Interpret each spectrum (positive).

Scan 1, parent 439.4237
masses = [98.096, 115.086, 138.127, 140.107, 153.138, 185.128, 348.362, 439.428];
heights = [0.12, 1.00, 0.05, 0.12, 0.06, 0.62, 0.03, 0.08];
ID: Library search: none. Tentative formulas, best first: C27H55N2O2+ 0.77. The first would be C27H54N2O2 as [M+H]+. Low-mass fragments fit 153.138 C9H17N2+, 115.086 C5H11N2O+, 98.096 C6H12N+. Eluted at 3137 s.

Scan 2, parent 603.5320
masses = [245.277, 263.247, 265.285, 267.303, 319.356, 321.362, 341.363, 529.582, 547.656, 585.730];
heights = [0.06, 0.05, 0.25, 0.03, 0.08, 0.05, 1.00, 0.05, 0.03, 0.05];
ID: Ion formula C39H71O4+; adduct and structure open. A better scan would help confirm this. Eluted at 3151 s.

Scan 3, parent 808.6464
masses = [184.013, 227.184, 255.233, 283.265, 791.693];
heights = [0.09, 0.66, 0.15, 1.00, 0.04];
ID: Ion formula C44H90NO11+; adduct and structure open. A better scan would help confirm this. Eluted at 3152 s.

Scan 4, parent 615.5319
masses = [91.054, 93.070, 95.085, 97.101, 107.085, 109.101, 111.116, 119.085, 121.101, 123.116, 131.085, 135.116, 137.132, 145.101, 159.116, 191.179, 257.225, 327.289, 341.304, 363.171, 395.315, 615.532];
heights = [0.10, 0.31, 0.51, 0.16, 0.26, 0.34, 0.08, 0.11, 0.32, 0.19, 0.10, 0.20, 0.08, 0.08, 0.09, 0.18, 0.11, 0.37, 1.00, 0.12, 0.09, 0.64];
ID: Tentative composition C40H71O4+. Likely class: Glycerolipids. Estimated probability 0.87. Eluted at 3146 s.

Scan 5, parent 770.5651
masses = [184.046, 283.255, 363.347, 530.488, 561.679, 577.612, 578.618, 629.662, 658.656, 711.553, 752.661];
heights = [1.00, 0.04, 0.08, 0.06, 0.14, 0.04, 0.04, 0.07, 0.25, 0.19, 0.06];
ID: Tentative composition C43H81NO8P+. Eluted at 3165 s.

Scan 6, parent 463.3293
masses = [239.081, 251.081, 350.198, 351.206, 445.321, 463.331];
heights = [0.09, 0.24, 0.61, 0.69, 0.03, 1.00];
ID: Peaks explained: 351.206 C22H27N2O2+, 251.081 C15H11N2O2+, 239.081 C14H11N2O2+. Tentatively 1,4-bis(octylamino)anthracene-9,10-dione, CCCCCCCCNc1ccc(NCCCCCCCC)c2c1C(=O)c1ccccc1C2=O or a related isomer (C30H42N2O2, [M+H]+). Likely class: Anthracenes. Estimated probability 0.52. Eluted at 3168 s.
Possible structures for C30H42N2O2 [M+H]+ (probability): 1,4-bis(octylamino)anthracene-9,10-dione, CCCCCCCCNc1ccc(NCCCCCCCC)c2c1C(=O)c1ccccc1C2=O 0.26; 1,4-bis(2-ethylhexylamino)anthracene-9,10-dione, CCCCC(CC)CNc1ccc(NCC(CC)CCCC)c2c1C(=O)c1ccccc1C2=O 0.26; none of these 0.48

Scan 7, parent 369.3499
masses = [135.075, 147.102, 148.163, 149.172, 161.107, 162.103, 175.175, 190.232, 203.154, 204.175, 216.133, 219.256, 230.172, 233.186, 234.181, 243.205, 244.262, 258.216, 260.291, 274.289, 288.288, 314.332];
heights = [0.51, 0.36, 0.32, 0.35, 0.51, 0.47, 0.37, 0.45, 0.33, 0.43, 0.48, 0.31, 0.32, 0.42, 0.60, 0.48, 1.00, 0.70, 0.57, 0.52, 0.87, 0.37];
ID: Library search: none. No confident formula. Low-mass fragments fit 161.107 C10H13N2+, 147.102 C7H15O3+. Eluted at 3168 s.

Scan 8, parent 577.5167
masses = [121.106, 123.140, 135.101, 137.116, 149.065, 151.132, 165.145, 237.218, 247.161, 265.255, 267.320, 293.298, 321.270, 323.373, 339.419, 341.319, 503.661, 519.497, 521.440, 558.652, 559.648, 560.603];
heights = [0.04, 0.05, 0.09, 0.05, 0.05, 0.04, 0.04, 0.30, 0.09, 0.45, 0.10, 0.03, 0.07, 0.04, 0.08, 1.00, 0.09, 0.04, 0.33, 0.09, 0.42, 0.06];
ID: Tentative composition C37H69O4+. Some main peaks are unassigned, so the spectrum may be mixed. Eluted at 3136 s.

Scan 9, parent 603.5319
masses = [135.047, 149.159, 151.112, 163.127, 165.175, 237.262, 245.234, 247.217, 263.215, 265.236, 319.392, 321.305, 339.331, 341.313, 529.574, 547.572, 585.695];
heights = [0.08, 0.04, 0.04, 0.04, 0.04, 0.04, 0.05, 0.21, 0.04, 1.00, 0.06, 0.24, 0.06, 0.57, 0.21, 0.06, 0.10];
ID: Ion formula C39H71O4+; adduct and structure open. A better scan would help confirm this. Some main peaks are unassigned, so the spectrum may be mixed. Eluted at 3212 s.

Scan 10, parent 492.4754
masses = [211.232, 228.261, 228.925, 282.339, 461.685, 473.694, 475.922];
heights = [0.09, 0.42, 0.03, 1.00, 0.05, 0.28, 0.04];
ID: Ion formula C32H62NO2+; adduct and structure open. A better scan would help confirm this. Eluted at 3210 s.

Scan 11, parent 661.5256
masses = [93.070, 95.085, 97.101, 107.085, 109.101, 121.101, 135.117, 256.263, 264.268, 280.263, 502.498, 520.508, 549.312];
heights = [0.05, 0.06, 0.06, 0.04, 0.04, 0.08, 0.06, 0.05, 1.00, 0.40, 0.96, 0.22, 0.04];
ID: Probably PE-Cer 34:1;O2, C36H73N2O6P, as [M+H]+. Estimated probability 0.83. Eluted at 3166 s.

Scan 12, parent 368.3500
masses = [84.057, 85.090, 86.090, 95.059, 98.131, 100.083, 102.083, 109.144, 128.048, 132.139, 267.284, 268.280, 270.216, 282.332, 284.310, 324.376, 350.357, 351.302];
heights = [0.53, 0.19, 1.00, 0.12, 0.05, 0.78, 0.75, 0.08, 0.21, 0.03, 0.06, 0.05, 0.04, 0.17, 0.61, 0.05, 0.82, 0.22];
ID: Ion formula C23H46NO2+; adduct and structure open. A better scan would help confirm this. Some main peaks are unassigned, so the spectrum may be mixed. Eluted at 3141 s.

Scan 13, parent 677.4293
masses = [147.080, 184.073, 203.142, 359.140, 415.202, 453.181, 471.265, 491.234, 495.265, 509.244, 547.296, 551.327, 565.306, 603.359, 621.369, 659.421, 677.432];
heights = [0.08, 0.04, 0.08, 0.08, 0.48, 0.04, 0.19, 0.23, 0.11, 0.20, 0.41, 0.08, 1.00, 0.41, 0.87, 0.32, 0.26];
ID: Tentative composition C42H62O5P+. Estimated probability 0.51. Eluted at 3195 s.

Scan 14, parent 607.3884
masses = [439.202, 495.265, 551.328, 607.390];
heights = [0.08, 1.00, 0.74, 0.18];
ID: Tentative composition C38H56O4P+. Estimated probability 0.70. Eluted at 3163 s.
Possible structures for C38H55O4P [M+H]+ (probability): CC(C)(C)c1ccc(OP(=O)(Oc2ccc(C(C)(C)C)cc2C(C)(C)C)Oc2ccc(C(C)(C)C)cc2C(C)(C)C)cc1 (in silico) 0.14; none of these 0.86

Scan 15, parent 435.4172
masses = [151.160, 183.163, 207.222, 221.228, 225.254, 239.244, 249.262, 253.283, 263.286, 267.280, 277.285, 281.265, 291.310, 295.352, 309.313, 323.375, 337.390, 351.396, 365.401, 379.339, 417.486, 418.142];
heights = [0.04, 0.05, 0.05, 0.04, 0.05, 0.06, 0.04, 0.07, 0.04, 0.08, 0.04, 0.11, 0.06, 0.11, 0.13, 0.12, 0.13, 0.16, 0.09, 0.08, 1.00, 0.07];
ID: Ion formula C29H55O2+; adduct and structure open. A better scan would help confirm this. Some main peaks are unassigned, so the spectrum may be mixed. Eluted at 3200 s.

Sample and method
Organism or sample type: Homo sapiens
Instrument: LTQ Orbitrap Velos
Preparation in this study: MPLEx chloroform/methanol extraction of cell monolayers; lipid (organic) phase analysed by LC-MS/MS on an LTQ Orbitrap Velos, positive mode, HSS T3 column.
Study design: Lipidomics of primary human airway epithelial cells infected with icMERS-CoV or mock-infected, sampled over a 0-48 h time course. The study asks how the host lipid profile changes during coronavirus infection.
Time: 0 h
Treatment: mock infection
Material: primary human airway epithelial cells
Method: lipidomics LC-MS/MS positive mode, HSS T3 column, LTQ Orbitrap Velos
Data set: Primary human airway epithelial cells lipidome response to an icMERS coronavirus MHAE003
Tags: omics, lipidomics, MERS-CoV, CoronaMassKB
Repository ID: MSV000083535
